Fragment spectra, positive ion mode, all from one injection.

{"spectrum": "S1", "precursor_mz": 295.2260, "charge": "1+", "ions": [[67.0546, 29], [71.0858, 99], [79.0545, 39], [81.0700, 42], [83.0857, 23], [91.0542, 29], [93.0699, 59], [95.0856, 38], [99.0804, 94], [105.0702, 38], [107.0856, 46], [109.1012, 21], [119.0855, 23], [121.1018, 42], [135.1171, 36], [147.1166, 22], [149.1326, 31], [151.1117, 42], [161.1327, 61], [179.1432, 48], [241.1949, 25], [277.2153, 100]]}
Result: C18H31O3+; most likely C18H30O3 as [M+H]+. No structure assigned. Class: Fatty Acyls. Confidence 0.95. Elutes at 399 s.
Peak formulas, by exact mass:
- 277.2153: C18H29O2+ loss of H2O
- 241.1949: C18H25+ loss of 3 H2O
- 179.1432: C12H19O+
- 161.1327: C12H17+
- 151.1117: C10H15O+
- 149.1326: C11H17+
- 147.1166: C11H15+
- 135.1171: C10H15+
- 121.1018: C9H13+
- 119.0855: C9H11+
- 109.1012: C8H13+
- 107.0856: C8H11+
- 105.0702: C8H9+
- 99.0804: C6H11O+
- 95.0856: C7H11+
- 93.0699: C7H9+
- 91.0542: C7H7+
- 83.0857: C6H11+
- 81.0700: C6H9+
- 79.0545: C6H7+
- 71.0858: C5H11+
- 67.0546: C5H7+

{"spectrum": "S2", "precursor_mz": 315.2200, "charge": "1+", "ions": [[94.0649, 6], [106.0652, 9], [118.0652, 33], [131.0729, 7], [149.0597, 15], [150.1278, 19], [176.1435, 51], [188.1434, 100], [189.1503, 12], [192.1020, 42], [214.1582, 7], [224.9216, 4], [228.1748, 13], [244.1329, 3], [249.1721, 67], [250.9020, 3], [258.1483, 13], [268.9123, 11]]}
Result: Small ions: 150.1278 C10H16N+, 106.0652 C7H8N+, 94.0649 C6H8N+. No formula scored well. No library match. Elutes at 411 s.

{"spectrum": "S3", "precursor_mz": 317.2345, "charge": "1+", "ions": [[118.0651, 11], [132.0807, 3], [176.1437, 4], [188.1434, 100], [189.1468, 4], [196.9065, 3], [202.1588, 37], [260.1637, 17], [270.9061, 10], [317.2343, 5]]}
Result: Small ions: 118.0651 C8H8N+. Formula candidates: C18H29N4O+ (65% of fragment height). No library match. Elutes at 420 s.

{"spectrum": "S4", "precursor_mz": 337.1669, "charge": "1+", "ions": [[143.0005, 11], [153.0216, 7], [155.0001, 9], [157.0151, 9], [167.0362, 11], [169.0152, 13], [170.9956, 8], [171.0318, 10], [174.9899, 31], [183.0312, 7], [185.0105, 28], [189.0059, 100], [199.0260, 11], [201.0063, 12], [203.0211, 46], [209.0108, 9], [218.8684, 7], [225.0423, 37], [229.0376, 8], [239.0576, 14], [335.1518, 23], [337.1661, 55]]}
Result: Likely metal adduct ion. Confidence 0.88. Elutes at 463 s.

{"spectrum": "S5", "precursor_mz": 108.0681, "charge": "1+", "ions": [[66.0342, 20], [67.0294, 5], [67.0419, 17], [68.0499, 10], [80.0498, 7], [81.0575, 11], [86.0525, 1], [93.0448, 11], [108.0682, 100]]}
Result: Losses from the precursor: HCN to 81.0575. Small ions: 93.0448 C5H5N2+, 80.0498 C5H6N+, 68.0499 C4H6N+, 67.0294 C3H3N2+, 66.0342 C4H4N+. No formula scored well. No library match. Elutes at 608 s.

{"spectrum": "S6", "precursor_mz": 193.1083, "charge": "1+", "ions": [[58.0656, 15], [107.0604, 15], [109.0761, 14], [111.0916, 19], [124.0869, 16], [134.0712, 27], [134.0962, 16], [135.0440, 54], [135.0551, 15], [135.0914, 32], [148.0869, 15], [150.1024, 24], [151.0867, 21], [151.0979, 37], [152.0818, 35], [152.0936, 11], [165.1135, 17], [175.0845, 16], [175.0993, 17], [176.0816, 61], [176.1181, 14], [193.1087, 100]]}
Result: Ion formula probably C9H13N4O+. This ion alone may not settle the call. Confidence 0.84. Elutes at 707 s.
Peak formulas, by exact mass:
- 193.1087: precursor
- 176.0816: C9H10N3O+ loss of NH3
- 165.1135: C8H13N4+ loss of CO
- 152.0936: C8H12N2O+•
- 152.0818: C7H10N3O+ loss of C2H3N
- 151.0979: C7H11N4+ loss of C2H2O
- 151.0867: C8H11N2O+ loss of CH2N2
- 150.1024: C8H12N3+ loss of HNCO
- 148.0869: C8H10N3+ loss of CH3NO
- 135.0914: C8H11N2+ loss of CH2N2O
- 135.0551: C7H7N2O+ loss of C2H6N2
- 134.0712: C7H8N3+ loss of C2H5NO
- 124.0869: C6H10N3+ loss of C3H3NO
- 111.0916: C6H11N2+ loss of C3H2N2O
- 109.0761: C6H9N2+ loss of C3H4N2O
- 107.0604: C6H7N2+ loss of C3H6N2O
- 58.0656: C3H8N+

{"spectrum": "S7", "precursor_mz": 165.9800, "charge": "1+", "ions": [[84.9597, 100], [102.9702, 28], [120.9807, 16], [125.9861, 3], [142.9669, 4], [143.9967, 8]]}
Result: Likely inorganic or metal-containing ion. Confidence 0.80. Elutes at 720 s.

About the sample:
Organism: Homo sapiens
Mass spectrometer: Q Exactive
Preparation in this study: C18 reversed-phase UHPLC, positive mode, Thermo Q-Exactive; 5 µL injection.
This injection: method: C18 reversed-phase, positive mode, Q Exactive; time: waking
Dataset: SEED - - part 1 Jan 2018
MassIVE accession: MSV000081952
